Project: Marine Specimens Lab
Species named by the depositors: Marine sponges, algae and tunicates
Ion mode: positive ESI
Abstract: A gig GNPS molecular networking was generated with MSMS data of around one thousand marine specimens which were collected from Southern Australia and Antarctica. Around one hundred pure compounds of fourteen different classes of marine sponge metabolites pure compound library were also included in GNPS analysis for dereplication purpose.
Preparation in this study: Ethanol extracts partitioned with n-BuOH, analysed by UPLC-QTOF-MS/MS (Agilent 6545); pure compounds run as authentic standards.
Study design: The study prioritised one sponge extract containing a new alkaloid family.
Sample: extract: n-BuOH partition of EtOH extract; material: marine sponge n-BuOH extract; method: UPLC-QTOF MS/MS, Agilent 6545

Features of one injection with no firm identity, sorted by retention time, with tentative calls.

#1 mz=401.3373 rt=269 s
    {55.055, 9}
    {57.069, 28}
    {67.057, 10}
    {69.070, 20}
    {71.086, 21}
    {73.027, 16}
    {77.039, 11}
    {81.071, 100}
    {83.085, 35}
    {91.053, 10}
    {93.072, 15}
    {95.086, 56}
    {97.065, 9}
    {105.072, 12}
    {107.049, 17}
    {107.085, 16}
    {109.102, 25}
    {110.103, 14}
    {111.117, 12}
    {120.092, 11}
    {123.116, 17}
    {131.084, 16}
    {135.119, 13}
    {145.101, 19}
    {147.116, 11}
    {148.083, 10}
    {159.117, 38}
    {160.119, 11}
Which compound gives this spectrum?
Ion C27H45O2+, likely [M+H]+ of C27H44O2; structure open. A better scan would help confirm this. Estimated probability 0.93.
Peak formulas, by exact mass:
  159.117 C12H15+
  147.116 C11H15+
  145.101 C11H13+
  123.116 C9H15+
  111.117 C8H15+
  109.102 C8H13+
  107.085 C8H11+
  107.049 C7H7O+
  97.065 C6H9O+
  95.086 C7H11+
  91.053 C7H7+
  83.085 C6H11+
  81.071 C6H9+
  77.039 C6H5+
  73.027 C3H5O2+
  71.086 C5H11+
  69.070 C5H9+
  57.069 C4H9+
  55.055 C4H7+
Chance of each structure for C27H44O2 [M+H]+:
  7-Oxocholesterol, CC(C)CCCC(C)C1CCC2C3C(=O)C=C4CC(O)CCC4(C)C3CCC12C 0.21
  CC(C)CCCC(C)C1CCC2C3C(=O)C4OC45CCCCC5(C)C3CCC12C 0.08
  none of these 0.71

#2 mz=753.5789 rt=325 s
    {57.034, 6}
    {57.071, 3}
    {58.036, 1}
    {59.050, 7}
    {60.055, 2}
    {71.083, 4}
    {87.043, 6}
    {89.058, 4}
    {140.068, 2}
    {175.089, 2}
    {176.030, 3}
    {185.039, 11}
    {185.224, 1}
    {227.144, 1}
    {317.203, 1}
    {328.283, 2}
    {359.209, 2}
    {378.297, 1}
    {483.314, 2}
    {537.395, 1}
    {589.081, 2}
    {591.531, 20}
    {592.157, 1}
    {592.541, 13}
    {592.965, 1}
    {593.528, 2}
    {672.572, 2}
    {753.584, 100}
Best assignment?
Losses from the precursor: C6H10O5 to 591.531. By mass alone: 87.043 C4H7O2+, 59.050 C3H7O+, 57.034 C3H5O+. No formula scored well. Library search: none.

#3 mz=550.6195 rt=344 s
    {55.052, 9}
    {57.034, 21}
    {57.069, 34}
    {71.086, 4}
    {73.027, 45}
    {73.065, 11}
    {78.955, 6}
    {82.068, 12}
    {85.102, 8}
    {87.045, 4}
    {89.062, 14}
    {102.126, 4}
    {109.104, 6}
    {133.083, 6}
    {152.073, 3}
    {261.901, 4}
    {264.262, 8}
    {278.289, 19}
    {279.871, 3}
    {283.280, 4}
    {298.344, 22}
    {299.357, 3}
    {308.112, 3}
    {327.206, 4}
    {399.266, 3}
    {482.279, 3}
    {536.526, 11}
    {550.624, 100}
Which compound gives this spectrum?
By mass alone: 102.126 C6H16N+, 87.045 C4H7O2+, 85.102 C6H13+, 73.027 C3H5O2+, 71.086 C5H11+, 57.069 C4H9+, 57.034 C3H5O+. No formula scored well. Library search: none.

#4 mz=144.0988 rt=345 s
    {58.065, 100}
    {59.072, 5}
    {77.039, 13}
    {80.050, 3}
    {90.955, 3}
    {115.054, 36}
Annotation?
No formula scored well. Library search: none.

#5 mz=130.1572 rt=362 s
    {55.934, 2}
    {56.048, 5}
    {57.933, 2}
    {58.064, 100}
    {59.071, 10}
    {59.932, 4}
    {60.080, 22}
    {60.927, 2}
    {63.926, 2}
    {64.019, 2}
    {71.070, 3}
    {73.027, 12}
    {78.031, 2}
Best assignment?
By mass alone: 60.080 C3H10N+, 58.064 C3H8N+. No formula scored well. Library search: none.
